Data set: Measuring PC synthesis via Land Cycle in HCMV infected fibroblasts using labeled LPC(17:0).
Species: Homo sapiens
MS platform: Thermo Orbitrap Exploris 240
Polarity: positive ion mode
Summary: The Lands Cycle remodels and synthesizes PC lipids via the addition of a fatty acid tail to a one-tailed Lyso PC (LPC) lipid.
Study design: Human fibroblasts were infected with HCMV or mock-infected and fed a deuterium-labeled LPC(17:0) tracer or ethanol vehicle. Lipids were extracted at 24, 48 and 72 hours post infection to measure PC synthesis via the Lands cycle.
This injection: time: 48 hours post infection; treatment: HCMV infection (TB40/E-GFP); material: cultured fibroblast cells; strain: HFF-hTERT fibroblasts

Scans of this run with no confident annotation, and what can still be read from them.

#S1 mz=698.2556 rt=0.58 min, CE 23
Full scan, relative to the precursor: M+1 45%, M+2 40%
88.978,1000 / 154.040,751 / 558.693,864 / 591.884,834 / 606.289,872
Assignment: Likely siloxane background ion. A better scan would help confirm this. Confidence 0.93.

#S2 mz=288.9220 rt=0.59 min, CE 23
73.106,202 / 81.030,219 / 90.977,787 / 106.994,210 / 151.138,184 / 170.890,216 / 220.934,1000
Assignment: Likely inorganic or metal-containing ion. Confidence 0.80.

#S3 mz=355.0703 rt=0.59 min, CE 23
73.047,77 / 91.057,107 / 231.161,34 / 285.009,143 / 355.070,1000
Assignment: Likely siloxane background ion. Confidence 0.95.

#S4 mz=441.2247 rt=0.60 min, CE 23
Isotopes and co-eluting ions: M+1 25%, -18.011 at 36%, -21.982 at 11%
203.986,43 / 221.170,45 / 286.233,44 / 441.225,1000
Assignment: Best ion formula, uncertain: C24H34NaO6+. Another ion of the same compound would help confirm this.

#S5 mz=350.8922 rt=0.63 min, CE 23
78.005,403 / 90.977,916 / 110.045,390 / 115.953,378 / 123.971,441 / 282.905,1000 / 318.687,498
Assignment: Likely inorganic or metal-containing ion. Confidence 0.65.

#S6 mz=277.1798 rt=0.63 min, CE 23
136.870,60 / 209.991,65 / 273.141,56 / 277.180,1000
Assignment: Best ion formula, uncertain: C17H25O3+.

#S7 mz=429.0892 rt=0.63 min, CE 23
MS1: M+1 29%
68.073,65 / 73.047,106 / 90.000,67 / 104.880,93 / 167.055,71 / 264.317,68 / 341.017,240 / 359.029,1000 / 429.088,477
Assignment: Likely siloxane background ion. Confidence 0.95.

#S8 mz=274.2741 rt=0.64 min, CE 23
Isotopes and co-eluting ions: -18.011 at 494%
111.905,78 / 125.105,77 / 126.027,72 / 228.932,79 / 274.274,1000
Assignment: Best ion formula, uncertain: C16H36NO2+.
